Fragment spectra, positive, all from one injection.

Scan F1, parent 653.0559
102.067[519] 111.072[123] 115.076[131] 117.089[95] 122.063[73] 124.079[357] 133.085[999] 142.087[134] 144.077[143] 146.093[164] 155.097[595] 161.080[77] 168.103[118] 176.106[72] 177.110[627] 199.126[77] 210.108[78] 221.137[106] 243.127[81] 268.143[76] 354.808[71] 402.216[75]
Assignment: Low-mass fragments fit 142.087 C7H12NO2+. Retention 5.7 min.

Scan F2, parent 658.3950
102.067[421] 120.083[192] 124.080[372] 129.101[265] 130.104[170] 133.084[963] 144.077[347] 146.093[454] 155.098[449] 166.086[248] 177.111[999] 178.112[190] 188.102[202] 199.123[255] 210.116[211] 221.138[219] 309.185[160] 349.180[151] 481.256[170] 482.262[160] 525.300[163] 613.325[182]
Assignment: No annotation. Retention 5.7 min.

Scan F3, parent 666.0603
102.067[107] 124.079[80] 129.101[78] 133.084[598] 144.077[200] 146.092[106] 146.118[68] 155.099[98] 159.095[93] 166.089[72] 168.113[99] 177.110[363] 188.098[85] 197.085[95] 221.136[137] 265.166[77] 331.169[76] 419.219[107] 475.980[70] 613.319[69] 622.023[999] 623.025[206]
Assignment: Low-mass fragments fit 146.118 C7H16NO2+. Retention 5.7 min.

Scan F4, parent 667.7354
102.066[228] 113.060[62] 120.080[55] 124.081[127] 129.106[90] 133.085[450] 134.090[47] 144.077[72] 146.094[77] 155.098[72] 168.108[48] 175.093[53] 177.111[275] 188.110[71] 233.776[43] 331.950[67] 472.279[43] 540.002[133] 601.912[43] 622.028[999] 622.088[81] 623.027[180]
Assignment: Low-mass fragments fit 120.080 C8H10N+, 113.060 C6H9O2+. Retention 5.7 min.

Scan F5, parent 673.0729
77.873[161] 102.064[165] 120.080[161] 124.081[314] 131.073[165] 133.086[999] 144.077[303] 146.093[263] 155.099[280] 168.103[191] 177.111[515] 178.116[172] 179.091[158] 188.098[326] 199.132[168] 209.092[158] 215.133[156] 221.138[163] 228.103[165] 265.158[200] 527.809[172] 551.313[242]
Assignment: Low-mass fragments fit 133.086 C6H13O3+, 120.080 C8H10N+. Often a marker: 133.086 (polyethylene glycol unit), 120.080 (phenylalanine immonium); isomers are possible. Retention 5.7 min.

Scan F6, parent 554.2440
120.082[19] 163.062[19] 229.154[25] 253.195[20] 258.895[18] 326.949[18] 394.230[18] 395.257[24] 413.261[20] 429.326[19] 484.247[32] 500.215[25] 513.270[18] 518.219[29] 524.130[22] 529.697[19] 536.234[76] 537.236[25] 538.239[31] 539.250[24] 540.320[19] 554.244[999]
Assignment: Precursor loses H2O to 536.234, 3 H2O to 500.215. Retention 5.9 min.

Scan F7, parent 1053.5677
111.077[124] 120.080[215] [C8H10N+] 129.101[273] [C6H13N2O+] 169.094[162] [C6H14N2NaO2+] 181.096[141] [C9H13N2O2+] 214.119[211] [C12H17NNaO+] 229.158[123] [C16H21O+] 261.147[126] 280.163[135] 295.143[117] 300.155[151] 337.253[186] 462.267[292] 480.274[138] 503.262[165] 520.268[296] 521.264[129] 538.279[999] 539.284[374] 540.270[166] 554.241[129] 560.260[155]
Assignment: Ion formula probably C52H90N2NaO14S2+. Retention 6.0 min.

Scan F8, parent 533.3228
124.086[122] 126.023[306] 197.131[114] [C15H17+] 208.063[155] [C7H14NO4S+] 209.132[195] 213.162[125] 227.143[329] [C16H19O+] 227.178[134] [C17H23+] 228.142[123] [C12H22NOS+] 243.174[155] [C17H23O+] 274.107[262] [C15H16NO4+] 319.244[132] [C21H35S+] 337.251[898] 338.254[153] 352.155[128] 408.212[150] 462.267[999] [C26H40NO4S+ loss of H9NO3] 463.270[482] 464.255[155] 465.262[129] [C21H41N2O7S+ loss of C5H8] 480.272[220] 502.243[120]
Assignment: Tentatively Taurocholic acid, CC(CCC(=O)NCCS(=O)(=O)O)C1CCC2C3C(O)CC4CC(O)CCC4(C)C3CC(O)C12C (C26H45NO7S, [M+NH4]+). Retention 6.0 min.
Candidates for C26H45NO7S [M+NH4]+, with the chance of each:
Taurocholic acid, CC(CCC(=O)NCCS(=O)(=O)O)C1CCC2C3C(O)CC4CC(O)CCC4(C)C3CC(O)C12C 0.69
CC(CCC(=O)NCCS(=O)(=O)O)C1CCC2C3(O)CCC4CC(O)CCC4(C)C3CC(O)C12C 0.09
CC1CC(O)CC2CC(O)C3C(CC(O)C4(C)C(C(C)CCC(=O)NCCS(=O)(=O)O)CCC34)C12 0.05
none of these 0.17

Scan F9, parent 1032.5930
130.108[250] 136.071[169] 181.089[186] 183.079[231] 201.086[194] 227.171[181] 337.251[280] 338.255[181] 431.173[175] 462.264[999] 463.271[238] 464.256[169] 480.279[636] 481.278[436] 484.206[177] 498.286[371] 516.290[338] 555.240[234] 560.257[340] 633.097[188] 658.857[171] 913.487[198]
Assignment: The ion is C52H91N2O14S2+. The selected precursor is its M+1 isotope peak. Retention 6.0 min.

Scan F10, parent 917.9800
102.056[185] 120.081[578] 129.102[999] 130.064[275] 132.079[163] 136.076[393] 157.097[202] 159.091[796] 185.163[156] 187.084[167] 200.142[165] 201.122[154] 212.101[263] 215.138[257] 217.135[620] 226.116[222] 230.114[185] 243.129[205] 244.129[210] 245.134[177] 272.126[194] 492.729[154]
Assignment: Low-mass fragments fit 159.091 C10H11N2+, 136.076 C8H10NO+, 120.081 C8H10N+. Often a marker: 159.091 (tryptophan immonium), 136.076 (tyrosine immonium), 120.081 (phenylalanine immonium); isomers are possible. Retention 6.0 min.

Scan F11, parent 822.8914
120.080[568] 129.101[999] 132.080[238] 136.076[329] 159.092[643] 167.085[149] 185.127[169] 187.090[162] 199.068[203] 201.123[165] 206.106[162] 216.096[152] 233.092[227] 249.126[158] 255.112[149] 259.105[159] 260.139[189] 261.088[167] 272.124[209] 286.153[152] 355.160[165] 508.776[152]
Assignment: Low-mass fragments fit 136.076 C8H10NO+, 132.080 C9H10N+, 120.080 C8H10N+. Often a marker: 136.076 (tyrosine immonium), 120.080 (phenylalanine immonium); isomers are possible. Retention 6.1 min.

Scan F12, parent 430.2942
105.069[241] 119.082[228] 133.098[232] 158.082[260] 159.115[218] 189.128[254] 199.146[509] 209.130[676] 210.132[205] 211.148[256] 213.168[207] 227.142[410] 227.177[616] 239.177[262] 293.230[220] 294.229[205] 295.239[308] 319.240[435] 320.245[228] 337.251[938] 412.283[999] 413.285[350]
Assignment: The ion is C26H40NO4+. A better scan would help confirm this. Retention 6.2 min.

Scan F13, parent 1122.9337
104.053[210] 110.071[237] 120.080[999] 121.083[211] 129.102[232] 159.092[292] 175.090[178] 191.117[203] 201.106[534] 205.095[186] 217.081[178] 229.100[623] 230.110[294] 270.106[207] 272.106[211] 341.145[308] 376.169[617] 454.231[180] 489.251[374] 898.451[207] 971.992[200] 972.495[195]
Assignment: Low-mass fragments fit 120.080 C8H10N+, 110.071 C5H8N3+. Often a marker: 120.080 (phenylalanine immonium), 110.071 (histidine immonium); isomers are possible. Retention 6.3 min.

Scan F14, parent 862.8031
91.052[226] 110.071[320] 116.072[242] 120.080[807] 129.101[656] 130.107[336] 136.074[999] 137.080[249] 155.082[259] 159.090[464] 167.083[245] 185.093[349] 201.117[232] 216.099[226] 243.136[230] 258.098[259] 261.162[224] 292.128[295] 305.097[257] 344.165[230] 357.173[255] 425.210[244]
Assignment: Low-mass fragments fit 110.071 C5H8N3+. Often a marker: 110.071 (histidine immonium); isomers are possible. Retention 6.4 min.

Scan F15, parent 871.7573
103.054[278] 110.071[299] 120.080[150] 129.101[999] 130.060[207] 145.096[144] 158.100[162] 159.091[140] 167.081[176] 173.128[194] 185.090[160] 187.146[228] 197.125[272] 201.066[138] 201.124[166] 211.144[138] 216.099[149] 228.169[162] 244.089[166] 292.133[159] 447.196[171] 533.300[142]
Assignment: Low-mass fragments fit 159.091 C10H11N2+, 145.096 C6H13N2O2+, 120.080 C8H10N+, 103.054 C8H7+. Often a marker: 120.080 (phenylalanine immonium); isomers are possible. Retention 6.5 min.

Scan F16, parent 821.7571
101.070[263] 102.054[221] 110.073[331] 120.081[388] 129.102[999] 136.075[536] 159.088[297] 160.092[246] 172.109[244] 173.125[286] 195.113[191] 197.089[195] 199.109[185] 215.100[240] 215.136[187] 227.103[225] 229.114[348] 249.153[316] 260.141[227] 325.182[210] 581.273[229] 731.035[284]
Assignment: Low-mass fragments fit 120.081 C8H10N+, 102.054 C4H8NO2+, 101.070 C4H9N2O+. Often a marker: 120.081 (phenylalanine immonium); isomers are possible. Retention 6.5 min.

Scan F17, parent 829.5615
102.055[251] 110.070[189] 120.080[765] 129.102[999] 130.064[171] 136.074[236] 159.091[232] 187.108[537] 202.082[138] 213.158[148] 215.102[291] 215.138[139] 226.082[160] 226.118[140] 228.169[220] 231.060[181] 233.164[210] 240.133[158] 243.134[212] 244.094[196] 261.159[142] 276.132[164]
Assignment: Low-mass fragments fit 159.091 C10H11N2+, 130.064 C9H8N+, 120.080 C8H10N+, 102.055 C4H8NO2+. Often a marker: 159.091 (tryptophan immonium), 130.064 (indole methylene), 120.080 (phenylalanine immonium); isomers are possible. Retention 6.5 min.

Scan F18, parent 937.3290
101.072[215] 110.070[282] [C5H8N3+] 120.082[403] [C8H10N+] 129.101[813] 130.105[241] 136.076[391] [C8H10NO+] 159.092[553] [C10H11N2+] 183.148[215] [C10H19N2O+] 185.090[288] 187.109[353] [C11H13N3+•] 187.143[267] [C9H19N2O2+] 211.145[323] 212.104[215] 215.100[208] 226.114[238] 274.106[246] [C15H16NO4+] 299.140[999] [C17H19N2O3+] 326.671[208] 429.243[217] 475.172[947] 476.174[450] 495.247[212]
Assignment: Tentatively Bilirubin diglucuronide, C=CC1=C(C)C(=Cc2[nH]c(Cc3[nH]c(C=C4NC(=O)C(C)=C4C=C)c(C)c3CCC(=O)OC3OC(C(=O)O)C(O)C(O)C3O)c(CCC(=O)OC3OC(C(=O)O)C(O)C(O)C3O)c2C)NC1=O or a related isomer (C45H52N4O18, [M+H]+). A better scan would help confirm this. Retention 6.5 min.
Candidates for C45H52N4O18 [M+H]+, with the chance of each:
Bilirubin diglucuronide, C=CC1=C(C)C(=Cc2[nH]c(Cc3[nH]c(C=C4NC(=O)C(C)=C4C=C)c(C)c3CCC(=O)OC3OC(C(=O)O)C(O)C(O)C3O)c(CCC(=O)OC3OC(C(=O)O)C(O)C(O)C3O)c2C)NC1=O 0.24
C=CC1=C(C)C(OC(=O)C2OC(O)C(O)C(O)C2O)=NC1=Cc1[nH]c(Cc2[nH]c(C=C3N=C(OC(=O)C4OC(O)C(O)C(O)C4O)C(C=C)=C3C)c(C)c2CCC(=O)O)c(CCC(=O)O)c1C 0.03
none of these 0.73

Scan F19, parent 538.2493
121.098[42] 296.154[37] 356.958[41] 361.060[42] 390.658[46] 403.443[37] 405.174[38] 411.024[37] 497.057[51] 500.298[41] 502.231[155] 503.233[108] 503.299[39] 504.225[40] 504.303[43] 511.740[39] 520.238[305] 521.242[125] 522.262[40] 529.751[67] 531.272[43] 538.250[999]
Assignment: Precursor loses H2O to 520.238, 2 H2O to 502.231. Retention 6.6 min.

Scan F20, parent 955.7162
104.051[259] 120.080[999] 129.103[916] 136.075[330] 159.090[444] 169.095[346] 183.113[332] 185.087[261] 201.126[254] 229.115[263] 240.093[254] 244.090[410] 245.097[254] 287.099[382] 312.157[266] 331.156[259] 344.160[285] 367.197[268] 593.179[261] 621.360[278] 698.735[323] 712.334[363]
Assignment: Low-mass fragments fit 129.103 C6H13N2O+, 120.080 C8H10N+. Often a marker: 120.080 (phenylalanine immonium); isomers are possible. Retention 6.6 min.

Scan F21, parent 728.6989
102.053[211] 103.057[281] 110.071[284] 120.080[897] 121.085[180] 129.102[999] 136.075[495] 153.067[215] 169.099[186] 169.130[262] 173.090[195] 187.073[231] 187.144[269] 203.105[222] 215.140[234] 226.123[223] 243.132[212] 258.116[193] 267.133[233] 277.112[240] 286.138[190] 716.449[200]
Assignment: Low-mass fragments fit 120.080 C8H10N+, 110.071 C5H8N3+. Often a marker: 120.080 (phenylalanine immonium), 110.071 (histidine immonium); isomers are possible. Retention 6.7 min.

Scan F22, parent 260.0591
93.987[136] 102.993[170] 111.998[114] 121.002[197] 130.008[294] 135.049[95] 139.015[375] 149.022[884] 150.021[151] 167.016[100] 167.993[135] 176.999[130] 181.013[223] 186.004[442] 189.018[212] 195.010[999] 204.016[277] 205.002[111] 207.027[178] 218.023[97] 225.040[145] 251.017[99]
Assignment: Probably not a sample metabolite as such: calcium adduct ion, CaC7H16N4O2S+. Retention 6.8 min.

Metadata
Species: Homo sapiens
MS platform: maXis
Study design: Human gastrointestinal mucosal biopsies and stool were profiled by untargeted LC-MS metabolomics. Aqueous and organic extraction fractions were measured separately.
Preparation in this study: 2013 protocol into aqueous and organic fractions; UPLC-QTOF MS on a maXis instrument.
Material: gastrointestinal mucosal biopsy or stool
Method: aqueous extract, maXis
Study: Human dataset
Tags: Human, Gastrointestinal tract
